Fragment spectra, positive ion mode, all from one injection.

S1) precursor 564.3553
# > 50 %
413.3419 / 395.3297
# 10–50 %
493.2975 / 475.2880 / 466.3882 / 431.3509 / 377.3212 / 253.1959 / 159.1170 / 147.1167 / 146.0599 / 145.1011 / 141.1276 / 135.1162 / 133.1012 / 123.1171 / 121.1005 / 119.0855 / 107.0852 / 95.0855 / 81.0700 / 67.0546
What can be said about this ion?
Likely formula C28H50O8S ([M+NH4]+, ion C28H54NO8S+). Class: Steroids and steroid derivatives. (p = 0.83). Observed at 388 s.
Ranked candidates for C28H50O8S [M+NH4]+: 0.13 CC(CCC(C)(O)C(C)(C)OS(=O)(=O)O)C1CCC2C3C(O)CC4CC(O)CCC4(C)C3CC(O)C12C (in silico); 0.87 other
Peak assignments: 67.0546 C5H7+; 81.0700 C6H9+; 95.0855 C7H11+; 107.0852 C8H11+; 119.0855 C9H11+; 121.1005 C9H13+; 123.1171 C9H15+; 133.1012 C10H13+; 135.1162 C10H15+; 141.1276 C9H17O+; 145.1011 C11H13+; 147.1167 C11H15+; 159.1170 C12H15+; 253.1959 C19H25+; 466.3882 C28H52NO4+ loss of H2O4S; 475.2880 C28H43O4S+ loss of H11NO4; 493.2975 C28H45O5S+ loss of H9NO3

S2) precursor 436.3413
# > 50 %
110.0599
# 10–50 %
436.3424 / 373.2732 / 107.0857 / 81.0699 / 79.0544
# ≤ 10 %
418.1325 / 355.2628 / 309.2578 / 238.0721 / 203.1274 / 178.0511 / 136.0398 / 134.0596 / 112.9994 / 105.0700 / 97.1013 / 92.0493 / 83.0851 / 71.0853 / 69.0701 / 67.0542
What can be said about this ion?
Best ion formula, uncertain: C26H46NO4+. (p = 0.58). Observed at 388 s.
Peak assignments: 67.0542 C5H7+; 69.0701 C5H9+; 71.0853 C5H11+; 79.0544 C6H7+; 81.0699 C6H9+; 83.0851 C6H11+; 92.0493 C6H6N+; 97.1013 C7H13+; 105.0700 C8H9+; 107.0857 C8H11+; 110.0599 C6H8NO+; 134.0596 C8H8NO+; 136.0398 C7H6NO2+; 203.1274 C10H19O4+; 309.2578 C23H33+; 355.2628 C24H35O2+ loss of C2H11NO2; 373.2732 C24H37O3+ loss of C2H9NO; 436.3424 precursor

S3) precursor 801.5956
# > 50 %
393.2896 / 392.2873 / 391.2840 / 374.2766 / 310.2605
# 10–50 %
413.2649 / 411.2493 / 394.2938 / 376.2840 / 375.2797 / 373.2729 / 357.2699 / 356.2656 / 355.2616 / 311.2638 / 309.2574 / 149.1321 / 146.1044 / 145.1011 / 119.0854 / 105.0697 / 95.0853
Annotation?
Low-mass fragments fit 149.1321 C11H17+, 145.1011 C11H13+, 119.0854 C9H11+, 105.0697 C8H9+, 95.0853 C7H11+. Observed at 389 s.

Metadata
Organism or sample type: Mus musculus
Instrument: Q Exactive
Run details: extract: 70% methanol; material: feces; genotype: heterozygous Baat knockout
Dataset: BAAT knockout mouse metabolome
